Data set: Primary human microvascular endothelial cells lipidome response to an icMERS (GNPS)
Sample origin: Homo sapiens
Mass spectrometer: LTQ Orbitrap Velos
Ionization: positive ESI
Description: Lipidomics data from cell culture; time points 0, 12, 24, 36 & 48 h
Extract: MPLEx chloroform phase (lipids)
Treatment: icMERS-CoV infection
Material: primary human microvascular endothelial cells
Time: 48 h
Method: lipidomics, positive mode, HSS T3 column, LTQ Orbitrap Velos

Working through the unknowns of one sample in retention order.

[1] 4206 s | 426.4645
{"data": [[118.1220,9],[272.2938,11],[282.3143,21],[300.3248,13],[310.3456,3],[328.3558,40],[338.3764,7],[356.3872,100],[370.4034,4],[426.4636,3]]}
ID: Low-mass fragments fit 118.1220 C6H16NO+.

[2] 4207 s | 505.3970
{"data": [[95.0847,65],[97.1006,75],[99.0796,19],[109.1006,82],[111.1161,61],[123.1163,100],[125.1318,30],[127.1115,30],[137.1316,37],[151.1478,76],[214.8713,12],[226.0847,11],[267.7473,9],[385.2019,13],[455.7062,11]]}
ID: Low-mass fragments fit 151.1478 C11H19+, 137.1316 C10H17+, 127.1115 C8H15O+, 125.1318 C9H17+, 123.1163 C9H15+, 111.1161 C8H15+, 109.1006 C8H13+, 97.1006 C7H13+, 95.0847 C7H11+.

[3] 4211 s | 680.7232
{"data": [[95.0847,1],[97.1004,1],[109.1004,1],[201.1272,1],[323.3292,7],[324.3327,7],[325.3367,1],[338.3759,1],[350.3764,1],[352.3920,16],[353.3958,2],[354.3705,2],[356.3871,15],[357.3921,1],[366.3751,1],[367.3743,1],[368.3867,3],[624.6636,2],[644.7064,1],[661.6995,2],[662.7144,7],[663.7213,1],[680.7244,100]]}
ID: Low-mass fragments fit 97.1004 C7H13+.

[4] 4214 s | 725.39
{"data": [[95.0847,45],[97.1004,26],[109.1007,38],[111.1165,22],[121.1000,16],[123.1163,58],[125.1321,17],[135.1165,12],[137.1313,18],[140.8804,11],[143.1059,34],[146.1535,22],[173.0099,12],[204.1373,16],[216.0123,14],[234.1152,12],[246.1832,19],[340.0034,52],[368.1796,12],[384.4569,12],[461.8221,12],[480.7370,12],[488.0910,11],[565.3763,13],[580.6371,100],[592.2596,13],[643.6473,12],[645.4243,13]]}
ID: Low-mass fragments fit 146.1535 C8H20NO+, 137.1313 C10H17+, 135.1165 C10H15+, 125.1321 C9H17+, 123.1163 C9H15+, 121.1000 C9H13+, 111.1165 C8H15+, 109.1007 C8H13+, 97.1004 C7H13+, 95.0847 C7H11+.

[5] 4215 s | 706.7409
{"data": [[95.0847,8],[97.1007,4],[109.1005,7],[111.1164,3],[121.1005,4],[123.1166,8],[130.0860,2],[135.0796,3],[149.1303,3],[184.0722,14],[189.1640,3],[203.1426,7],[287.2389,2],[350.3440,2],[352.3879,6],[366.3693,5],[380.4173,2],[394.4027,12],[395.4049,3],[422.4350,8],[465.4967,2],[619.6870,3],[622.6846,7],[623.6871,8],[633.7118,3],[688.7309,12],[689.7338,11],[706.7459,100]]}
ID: Low-mass fragments fit 130.0860 C6H12NO2+, 123.1166 C9H15+, 121.1005 C9H13+, 111.1164 C8H15+, 109.1005 C8H13+, 97.1007 C7H13+, 95.0847 C7H11+.

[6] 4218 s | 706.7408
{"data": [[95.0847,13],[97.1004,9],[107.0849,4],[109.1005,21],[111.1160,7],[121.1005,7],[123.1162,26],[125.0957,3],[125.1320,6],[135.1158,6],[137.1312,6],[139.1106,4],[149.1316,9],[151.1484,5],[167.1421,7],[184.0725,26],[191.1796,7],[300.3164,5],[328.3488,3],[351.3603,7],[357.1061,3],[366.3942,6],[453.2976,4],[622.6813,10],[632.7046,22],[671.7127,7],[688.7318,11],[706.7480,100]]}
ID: Low-mass fragments fit 151.1484 C11H19+, 149.1316 C11H17+, 137.1312 C10H17+, 135.1158 C10H15+, 125.1320 C9H17+, 123.1162 C9H15+, 121.1005 C9H13+, 111.1160 C8H15+, 109.1005 C8H13+, 107.0849 C8H11+, 97.1004 C7H13+, 95.0847 C7H11+.

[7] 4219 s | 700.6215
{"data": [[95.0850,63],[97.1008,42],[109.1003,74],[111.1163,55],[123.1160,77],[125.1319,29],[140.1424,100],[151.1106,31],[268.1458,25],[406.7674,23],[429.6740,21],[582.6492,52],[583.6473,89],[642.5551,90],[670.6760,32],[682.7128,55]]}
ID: Low-mass fragments fit 140.1424 C9H18N+, 125.1319 C9H17+, 123.1160 C9H15+, 111.1163 C8H15+, 109.1003 C8H13+, 97.1008 C7H13+, 95.0850 C7H11+.

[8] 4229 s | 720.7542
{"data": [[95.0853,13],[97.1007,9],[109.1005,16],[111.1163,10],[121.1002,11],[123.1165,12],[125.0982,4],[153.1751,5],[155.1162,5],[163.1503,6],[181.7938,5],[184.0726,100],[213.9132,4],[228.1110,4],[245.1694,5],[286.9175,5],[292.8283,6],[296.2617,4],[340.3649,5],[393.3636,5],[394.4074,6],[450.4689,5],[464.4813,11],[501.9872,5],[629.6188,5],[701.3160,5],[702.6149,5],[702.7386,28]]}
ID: Low-mass fragments fit 123.1165 C9H15+, 121.1002 C9H13+, 111.1163 C8H15+, 109.1005 C8H13+, 97.1007 C7H13+, 95.0853 C7H11+.

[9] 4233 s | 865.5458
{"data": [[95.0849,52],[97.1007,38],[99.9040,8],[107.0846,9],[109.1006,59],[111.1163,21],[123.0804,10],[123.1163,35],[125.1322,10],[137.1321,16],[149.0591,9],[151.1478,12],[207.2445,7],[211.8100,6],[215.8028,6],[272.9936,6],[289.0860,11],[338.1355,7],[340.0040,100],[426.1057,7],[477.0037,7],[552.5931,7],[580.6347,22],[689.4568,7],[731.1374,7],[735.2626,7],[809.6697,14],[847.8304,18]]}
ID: Low-mass fragments fit 151.1478 C11H19+, 137.1321 C10H17+, 125.1322 C9H17+, 123.1163 C9H15+, 123.0804 C8H11O+, 111.1163 C8H15+, 109.1006 C8H13+, 107.0846 C8H11+, 97.1007 C7H13+, 95.0849 C7H11+.

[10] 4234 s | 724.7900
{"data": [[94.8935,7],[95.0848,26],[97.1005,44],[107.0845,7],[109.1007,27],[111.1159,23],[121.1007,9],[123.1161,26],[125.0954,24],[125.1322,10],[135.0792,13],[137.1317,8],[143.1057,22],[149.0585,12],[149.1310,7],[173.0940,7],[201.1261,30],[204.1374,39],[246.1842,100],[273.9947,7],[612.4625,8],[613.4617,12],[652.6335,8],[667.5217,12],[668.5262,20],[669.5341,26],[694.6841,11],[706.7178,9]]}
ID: Low-mass fragments fit 149.1310 C11H17+, 137.1317 C10H17+, 125.1322 C9H17+, 123.1161 C9H15+, 121.1007 C9H13+, 111.1159 C8H15+, 109.1007 C8H13+, 107.0845 C8H11+, 97.1005 C7H13+, 95.0848 C7H11+.

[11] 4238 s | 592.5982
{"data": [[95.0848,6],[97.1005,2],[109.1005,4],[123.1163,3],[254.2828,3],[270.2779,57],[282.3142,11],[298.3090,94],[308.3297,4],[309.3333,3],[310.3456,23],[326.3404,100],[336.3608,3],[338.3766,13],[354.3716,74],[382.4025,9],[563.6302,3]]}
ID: Low-mass fragments fit 95.0848 C7H11+.

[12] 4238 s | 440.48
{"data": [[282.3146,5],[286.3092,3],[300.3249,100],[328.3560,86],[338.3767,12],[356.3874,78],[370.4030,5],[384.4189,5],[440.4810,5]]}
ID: Unknown.

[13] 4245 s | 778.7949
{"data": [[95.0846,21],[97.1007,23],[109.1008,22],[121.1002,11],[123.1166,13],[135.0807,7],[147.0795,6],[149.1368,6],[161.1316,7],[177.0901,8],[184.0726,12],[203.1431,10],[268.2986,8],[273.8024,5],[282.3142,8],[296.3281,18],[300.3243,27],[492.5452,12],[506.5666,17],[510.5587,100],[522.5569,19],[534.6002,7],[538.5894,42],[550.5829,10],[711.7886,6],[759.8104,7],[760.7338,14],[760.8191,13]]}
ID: Low-mass fragments fit 161.1316 C12H17+, 135.0807 C9H11O+, 123.1166 C9H15+, 121.1002 C9H13+, 109.1008 C8H13+, 97.1007 C7H13+, 95.0846 C7H11+.

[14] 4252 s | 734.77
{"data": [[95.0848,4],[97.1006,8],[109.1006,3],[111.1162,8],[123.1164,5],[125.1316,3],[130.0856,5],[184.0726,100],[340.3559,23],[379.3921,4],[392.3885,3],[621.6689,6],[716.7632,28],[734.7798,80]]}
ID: Low-mass fragments fit 123.1164 C9H15+, 111.1162 C8H15+, 97.1006 C7H13+.

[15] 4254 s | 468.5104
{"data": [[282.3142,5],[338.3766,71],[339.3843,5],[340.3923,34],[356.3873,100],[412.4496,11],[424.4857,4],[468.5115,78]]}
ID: Unknown.

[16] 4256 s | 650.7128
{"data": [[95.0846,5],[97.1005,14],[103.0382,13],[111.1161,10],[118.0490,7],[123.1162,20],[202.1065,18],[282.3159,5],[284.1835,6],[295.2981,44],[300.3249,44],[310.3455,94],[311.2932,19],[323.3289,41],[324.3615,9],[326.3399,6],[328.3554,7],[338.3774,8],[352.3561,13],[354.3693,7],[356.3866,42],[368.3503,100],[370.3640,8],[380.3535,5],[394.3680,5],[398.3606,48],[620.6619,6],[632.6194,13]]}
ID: Low-mass fragments fit 123.1162 C9H15+, 118.0490 C4H8NO3+, 111.1161 C8H15+, 103.0382 C4H7O3+, 97.1005 C7H13+.

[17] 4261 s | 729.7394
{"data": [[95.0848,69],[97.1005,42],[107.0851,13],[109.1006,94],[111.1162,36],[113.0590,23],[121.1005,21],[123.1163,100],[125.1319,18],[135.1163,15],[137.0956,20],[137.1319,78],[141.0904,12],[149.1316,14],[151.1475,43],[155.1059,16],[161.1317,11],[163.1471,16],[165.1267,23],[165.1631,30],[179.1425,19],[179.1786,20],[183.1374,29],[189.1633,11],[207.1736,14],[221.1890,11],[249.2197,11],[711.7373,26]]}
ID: Low-mass fragments fit 165.1631 C12H21+, 163.1471 C12H19+, 161.1317 C12H17+, 151.1475 C11H19+, 149.1316 C11H17+, 137.1319 C10H17+, 135.1163 C10H15+, 125.1319 C9H17+, 123.1163 C9H15+, 121.1005 C9H13+, 111.1162 C8H15+, 109.1006 C8H13+, 107.0851 C8H11+, 97.1005 C7H13+, 95.0848 C7H11+.

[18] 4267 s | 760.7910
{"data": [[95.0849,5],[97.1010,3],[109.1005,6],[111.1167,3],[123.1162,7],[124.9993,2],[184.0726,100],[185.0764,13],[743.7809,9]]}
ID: Low-mass fragments fit 123.1162 C9H15+, 109.1005 C8H13+, 95.0849 C7H11+.

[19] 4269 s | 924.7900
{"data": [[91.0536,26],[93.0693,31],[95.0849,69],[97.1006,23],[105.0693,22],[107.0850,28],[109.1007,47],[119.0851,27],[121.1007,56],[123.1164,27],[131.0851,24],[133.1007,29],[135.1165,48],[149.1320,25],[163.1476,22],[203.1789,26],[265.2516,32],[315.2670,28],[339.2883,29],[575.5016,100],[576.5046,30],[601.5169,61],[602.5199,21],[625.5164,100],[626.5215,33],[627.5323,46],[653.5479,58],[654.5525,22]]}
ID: Low-mass fragments fit 163.1476 C12H19+, 149.1320 C11H17+, 135.1165 C10H15+, 133.1007 C10H13+, 131.0851 C10H11+, 123.1164 C9H15+, 121.1007 C9H13+, 119.0851 C9H11+, 109.1007 C8H13+, 107.0850 C8H11+, 105.0693 C8H9+, 97.1006 C7H13+, 95.0849 C7H11+, 93.0693 C7H9+, 91.0536 C7H7+. Commonly read as 91.0536 (benzyl or tropylium), though other structures fit.
